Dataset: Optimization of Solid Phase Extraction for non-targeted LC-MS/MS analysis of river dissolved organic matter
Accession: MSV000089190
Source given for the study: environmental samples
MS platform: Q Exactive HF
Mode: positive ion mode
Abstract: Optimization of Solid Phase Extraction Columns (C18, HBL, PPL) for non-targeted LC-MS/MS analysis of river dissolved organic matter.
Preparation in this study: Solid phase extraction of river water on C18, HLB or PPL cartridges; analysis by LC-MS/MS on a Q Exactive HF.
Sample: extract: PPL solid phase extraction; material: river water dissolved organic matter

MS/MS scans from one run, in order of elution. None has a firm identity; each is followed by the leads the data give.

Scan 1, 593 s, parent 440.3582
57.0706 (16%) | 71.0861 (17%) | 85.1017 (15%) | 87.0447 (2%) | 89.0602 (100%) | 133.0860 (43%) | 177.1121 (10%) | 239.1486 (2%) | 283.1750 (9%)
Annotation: [M+NH4]+ of C22H46O7; a weak lead is CCCCCCCCCCOCCOCCOCCOCCOCCOCCO or something close to it. Estimated probability 0.64.
Fragment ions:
- 283.1750 C12H27O7+
- 177.1121 C8H17O4+
- 133.0860 C6H13O3+
- 89.0602 C4H9O2+
- 85.1017 C6H13+
- 71.0861 C5H11+
- 57.0706 C4H9+
Candidates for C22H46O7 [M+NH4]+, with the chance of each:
- CCCCCCCCCCOCCOCCOCCOCCOCCOCCO (64%)
- CC(C)CCCCCCCOCCOCCOCCOCCOCCOCCO (6%)
- not listed (30%)

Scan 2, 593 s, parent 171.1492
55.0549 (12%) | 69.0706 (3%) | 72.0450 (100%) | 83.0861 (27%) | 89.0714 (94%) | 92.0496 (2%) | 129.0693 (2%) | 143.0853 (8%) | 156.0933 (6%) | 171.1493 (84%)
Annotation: Ion C9H19N2O+, likely [M+H]+ of C9H18N2O; structure open. Estimated probability 0.89.
Fragment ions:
- 171.1493 C9H19N2O+ precursor
- 89.0714 C3H9N2O+ (loss of C6H10)
- 83.0861 C6H11+ (loss of C3H8N2O)
- 72.0450 C3H6NO+ (loss of C6H13N)
- 55.0549 C4H7+
Candidates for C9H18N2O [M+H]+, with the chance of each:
- 3-Cyclohexyl-1,1-dimethylurea, CN(C)C(=O)NC1CCCCC1 (24%)
- not listed (76%)

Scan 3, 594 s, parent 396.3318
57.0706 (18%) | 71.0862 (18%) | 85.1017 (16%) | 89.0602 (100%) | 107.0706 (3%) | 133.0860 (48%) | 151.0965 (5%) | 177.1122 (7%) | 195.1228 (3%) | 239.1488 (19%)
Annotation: [M+NH4]+ of C20H42O6; a weak lead is 2-[2-[2-[2-(2-decoxyethoxy)ethoxy]ethoxy]ethoxy]ethanol, CCCCCCCCCCOCCOCCOCCOCCOCCO or something close to it. Likely class: Organooxygen compounds. Estimated probability 0.52.
Fragment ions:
- 239.1488 C10H23O6+
- 177.1122 C8H17O4+
- 151.0965 C6H15O4+
- 133.0860 C6H13O3+
- 89.0602 C4H9O2+
- 85.1017 C6H13+
- 71.0862 C5H11+
- 57.0706 C4H9+
Candidates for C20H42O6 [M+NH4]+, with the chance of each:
- 2-[2-[2-[2-(2-decoxyethoxy)ethoxy]ethoxy]ethoxy]ethanol, CCCCCCCCCCOCCOCCOCCOCCOCCO (52%)
- CCCCC(C)CCCCOCCOCCOCCOCCOCCO (6%)
- CCCCCCC(C)CCOCCOCCOCCOCCOCCO (5%)
- CC(C)CCCCCCCOCCOCCOCCOCCOCCO (4%)
- CCCCCC(C)CCCOCCOCCOCCOCCOCCO (4%)
- not listed (29%)

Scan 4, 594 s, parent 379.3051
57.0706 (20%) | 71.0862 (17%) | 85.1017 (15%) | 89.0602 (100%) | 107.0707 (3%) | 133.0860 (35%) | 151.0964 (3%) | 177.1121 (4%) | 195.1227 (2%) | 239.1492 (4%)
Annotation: [M+H]+ of C20H42O6; a weak lead is 2-[2-[2-[2-(2-decoxyethoxy)ethoxy]ethoxy]ethoxy]ethanol, CCCCCCCCCCOCCOCCOCCOCCOCCO or something close to it. Likely class: Organooxygen compounds. Estimated probability 0.63.
Fragment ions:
- 239.1492 C10H23O6+
- 133.0860 C6H13O3+
- 89.0602 C4H9O2+
- 85.1017 C6H13+
- 71.0862 C5H11+
- 57.0706 C4H9+
Candidates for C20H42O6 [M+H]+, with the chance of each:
- 2-[2-[2-[2-(2-decoxyethoxy)ethoxy]ethoxy]ethoxy]ethanol, CCCCCCCCCCOCCOCCOCCOCCOCCO (63%)
- CCCCCCC(C)CCOCCOCCOCCOCCOCCO (3%)
- not listed (34%)

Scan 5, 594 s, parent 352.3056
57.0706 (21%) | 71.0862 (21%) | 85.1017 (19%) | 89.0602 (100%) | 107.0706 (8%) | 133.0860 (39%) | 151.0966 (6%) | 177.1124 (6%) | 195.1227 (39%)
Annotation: [M+NH4]+ of C18H38O5; a weak lead is 2-[2-[2-(2-decoxyethoxy)ethoxy]ethoxy]ethanol, CCCCCCCCCCOCCOCCOCCOCCO or something close to it. Estimated probability 0.58.
Fragment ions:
- 195.1227 C8H19O5+
- 151.0966 C6H15O4+
- 107.0706 C4H11O3+
- 85.1017 C6H13+
- 71.0862 C5H11+
- 57.0706 C4H9+
Candidates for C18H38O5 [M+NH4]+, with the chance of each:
- 2-[2-[2-(2-decoxyethoxy)ethoxy]ethoxy]ethanol, CCCCCCCCCCOCCOCCOCCOCCO (58%)
- 2-[2-[2-[2-(8-methylnonoxy)ethoxy]ethoxy]ethoxy]ethanol, CC(C)CCCCCCCOCCOCCOCCOCCO (8%)
- not listed (34%)

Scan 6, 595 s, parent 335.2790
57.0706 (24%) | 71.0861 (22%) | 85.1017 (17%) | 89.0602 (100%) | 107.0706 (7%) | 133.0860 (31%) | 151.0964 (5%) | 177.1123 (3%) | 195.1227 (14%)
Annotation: [M+H]+ of C18H38O5; a weak lead is 2-[2-[2-(2-decoxyethoxy)ethoxy]ethoxy]ethanol, CCCCCCCCCCOCCOCCOCCOCCO or something close to it. Estimated probability 0.70.
Fragment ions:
- 195.1227 C8H19O5+
- 151.0964 C6H15O4+
- 107.0706 C4H11O3+
- 85.1017 C6H13+
- 71.0861 C5H11+
- 57.0706 C4H9+
Candidates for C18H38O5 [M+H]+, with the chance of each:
- 2-[2-[2-(2-decoxyethoxy)ethoxy]ethoxy]ethanol, CCCCCCCCCCOCCOCCOCCOCCO (70%)
- not listed (30%)

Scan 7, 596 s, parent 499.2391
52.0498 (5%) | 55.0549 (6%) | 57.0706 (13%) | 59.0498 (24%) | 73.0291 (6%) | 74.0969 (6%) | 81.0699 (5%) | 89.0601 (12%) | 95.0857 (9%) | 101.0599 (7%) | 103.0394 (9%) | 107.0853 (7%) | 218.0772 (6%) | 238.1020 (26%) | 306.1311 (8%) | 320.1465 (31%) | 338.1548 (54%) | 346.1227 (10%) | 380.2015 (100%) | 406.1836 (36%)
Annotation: Likely CC(C)c1c(C(=O)Nc2ccccc2)c(-c2ccccc2)c(-c2ccc(F)cc2)n1CCCCC(=O)O (C31H31FN2O3, [M+H]+). Estimated probability 0.76.
Fragment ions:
- 406.1836 C28H23FN2+•
- 380.2015 C27H26NO+
- 107.0853 C8H11+
- 103.0394 C4H7O3+
- 101.0599 C5H9O2+ (*CCCCC(=O)O)
- 95.0857 C7H11+
- 81.0699 C6H9+
- 74.0969 C4H12N+
- 73.0291 C3H5O2+
- 59.0498 C3H7O+
- 57.0706 C4H9+
- 55.0549 C4H7+
Candidates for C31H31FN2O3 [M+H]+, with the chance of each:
- CC(C)c1c(C(=O)Nc2ccccc2)c(-c2ccccc2)c(-c2ccc(F)cc2)n1CCCCC(=O)O (76%)
- not listed (24%)

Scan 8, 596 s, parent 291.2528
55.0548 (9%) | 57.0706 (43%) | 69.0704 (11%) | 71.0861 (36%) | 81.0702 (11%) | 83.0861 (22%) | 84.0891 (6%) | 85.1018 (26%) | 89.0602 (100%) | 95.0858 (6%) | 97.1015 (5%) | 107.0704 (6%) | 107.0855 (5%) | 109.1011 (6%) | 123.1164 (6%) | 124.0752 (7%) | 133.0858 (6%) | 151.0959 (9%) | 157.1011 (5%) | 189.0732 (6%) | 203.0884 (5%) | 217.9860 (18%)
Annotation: [M+H]+ of C16H34O4; a weak lead is 2-[2-(2-decoxyethoxy)ethoxy]ethanol, CCCCCCCCCCOCCOCCOCCO or something close to it. Estimated probability 0.50.
Fragment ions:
- 151.0959 C6H15O4+
- 123.1164 C9H15+
- 109.1011 C8H13+
- 107.0855 C8H11+
- 107.0704 C4H11O3+
- 97.1015 C7H13+
- 95.0858 C7H11+
- 85.1018 C6H13+
- 83.0861 C6H11+
- 81.0702 C6H9+
- 71.0861 C5H11+
- 69.0704 C5H9+
- 57.0706 C4H9+
- 55.0548 C4H7+
Candidates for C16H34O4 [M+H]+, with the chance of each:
- 2-[2-(2-decoxyethoxy)ethoxy]ethanol, CCCCCCCCCCOCCOCCOCCO (50%)
- 2-[2-(2-decan-2-yloxyethoxy)ethoxy]ethanol, CCCCCCCCC(C)OCCOCCOCCO (4%)
- not listed (46%)

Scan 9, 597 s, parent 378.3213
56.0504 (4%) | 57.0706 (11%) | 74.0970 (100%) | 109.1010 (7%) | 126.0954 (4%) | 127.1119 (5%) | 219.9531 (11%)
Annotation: Tentative composition C20H44NO5+. Estimated probability 0.74.
Fragment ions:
- 127.1119 C8H15O+
- 109.1010 C8H13+
- 74.0970 C4H12N+
- 57.0706 C4H9+

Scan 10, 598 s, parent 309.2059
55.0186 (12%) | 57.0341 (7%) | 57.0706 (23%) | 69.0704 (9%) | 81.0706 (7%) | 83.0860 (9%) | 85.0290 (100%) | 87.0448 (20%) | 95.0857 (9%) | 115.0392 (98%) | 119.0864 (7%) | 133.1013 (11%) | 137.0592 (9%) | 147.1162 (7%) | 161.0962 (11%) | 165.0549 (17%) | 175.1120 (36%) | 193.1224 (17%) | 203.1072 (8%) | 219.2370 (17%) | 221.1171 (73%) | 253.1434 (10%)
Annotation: Ion C18H29O4+, likely [M+H]+ of C18H28O4; structure open. Estimated probability 0.82.
Fragment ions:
- 253.1434 C14H21O4+ (loss of C4H8)
- 221.1171 C13H17O3+ (loss of C5H12O)
- 193.1224 C12H17O2+
- 175.1120 C12H15O+
- 165.0549 C9H9O3+
- 161.0962 C11H13O+
- 147.1162 C11H15+
- 137.0592 C8H9O2+
- 133.1013 C10H13+
- 119.0864 C9H11+
- 115.0392 C5H7O3+
- 95.0857 C7H11+
- 87.0448 C4H7O2+
- 85.0290 C4H5O2+
- 83.0860 C6H11+
- 81.0706 C6H9+
- 69.0704 C5H9+
- 57.0706 C4H9+
- 57.0341 C3H5O+
- 55.0186 C3H3O+

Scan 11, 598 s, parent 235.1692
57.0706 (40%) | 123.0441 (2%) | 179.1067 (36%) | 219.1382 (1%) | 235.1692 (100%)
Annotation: Likely 3,5-Ditert-butyl-4-hydroxybenzaldehyde, CC(C)(C)c1cc(C=O)cc(C(C)(C)C)c1O (C15H22O2, [M+H]+). Estimated probability 0.88.
Fragment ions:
- 235.1692 C15H23O2+ precursor
- 179.1067 C11H15O2+ (*c1cc(C=O)cc(C(C)(C)C)c1O)
- 123.0441 C7H7O2+
- 57.0706 C4H9+ (*C(C)(C)C)
Candidates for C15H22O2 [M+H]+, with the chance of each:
- 3,5-Ditert-butyl-4-hydroxybenzaldehyde, CC(C)(C)c1cc(C=O)cc(C(C)(C)C)c1O (88%)
- 3,5-Di-tert-butylsalicylaldehyde, CC(C)(C)c1cc(C=O)c(O)c(C(C)(C)C)c1 (6%)
- not listed (6%)

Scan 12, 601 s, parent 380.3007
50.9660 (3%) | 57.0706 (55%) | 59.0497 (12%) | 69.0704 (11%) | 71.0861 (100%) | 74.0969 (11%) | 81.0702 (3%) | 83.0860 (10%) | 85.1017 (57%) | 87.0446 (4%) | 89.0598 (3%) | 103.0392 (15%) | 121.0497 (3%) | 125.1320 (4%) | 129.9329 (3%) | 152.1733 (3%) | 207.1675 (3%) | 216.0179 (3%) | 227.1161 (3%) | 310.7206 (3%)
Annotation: Ion C19H42NO6+, likely [M+NH4]+ of C19H38O6; structure open. Estimated probability 0.85.
Fragment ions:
- 103.0392 C4H7O3+
- 85.1017 C6H13+
- 83.0860 C6H11+
- 71.0861 C5H11+
- 69.0704 C5H9+
- 59.0497 C3H7O+
- 57.0706 C4H9+

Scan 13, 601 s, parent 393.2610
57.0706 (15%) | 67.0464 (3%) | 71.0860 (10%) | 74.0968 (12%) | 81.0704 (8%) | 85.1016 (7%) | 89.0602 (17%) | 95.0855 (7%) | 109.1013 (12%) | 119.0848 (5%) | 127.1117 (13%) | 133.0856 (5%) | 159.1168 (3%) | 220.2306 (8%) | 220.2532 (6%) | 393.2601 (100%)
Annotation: Small ions: 159.1168 C12H15+, 127.1117 C8H15O+, 109.1013 C8H13+, 95.0855 C7H11+, 89.0602 C4H9O2+, 85.1016 C6H13+, 81.0704 C6H9+, 74.0968 C4H12N+, 71.0860 C5H11+. Often a marker: 89.0602 (polyethylene glycol unit); isomers are possible.

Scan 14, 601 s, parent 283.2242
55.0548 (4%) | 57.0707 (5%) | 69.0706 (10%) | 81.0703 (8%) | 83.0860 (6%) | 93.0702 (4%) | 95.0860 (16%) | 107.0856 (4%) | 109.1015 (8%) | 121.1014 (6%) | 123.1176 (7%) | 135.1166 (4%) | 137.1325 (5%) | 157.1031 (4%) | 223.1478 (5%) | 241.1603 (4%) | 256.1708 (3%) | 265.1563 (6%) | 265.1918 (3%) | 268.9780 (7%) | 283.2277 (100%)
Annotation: Small ions: 83.0860 C6H11+, 81.0703 C6H9+.

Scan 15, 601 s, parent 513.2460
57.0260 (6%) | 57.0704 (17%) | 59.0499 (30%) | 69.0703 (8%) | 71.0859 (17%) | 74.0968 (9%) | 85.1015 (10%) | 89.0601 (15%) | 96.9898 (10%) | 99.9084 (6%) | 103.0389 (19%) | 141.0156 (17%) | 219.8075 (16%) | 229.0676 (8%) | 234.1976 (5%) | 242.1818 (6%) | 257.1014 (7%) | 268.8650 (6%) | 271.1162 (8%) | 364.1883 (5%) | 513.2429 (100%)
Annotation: Small ions: 103.0389 C4H7O3+, 89.0601 C4H9O2+, 85.1015 C6H13+, 74.0968 C4H12N+, 71.0859 C5H11+, 69.0703 C5H9+, 57.0704 C4H9+. Often a marker: 89.0601 (polyethylene glycol unit); isomers are possible.
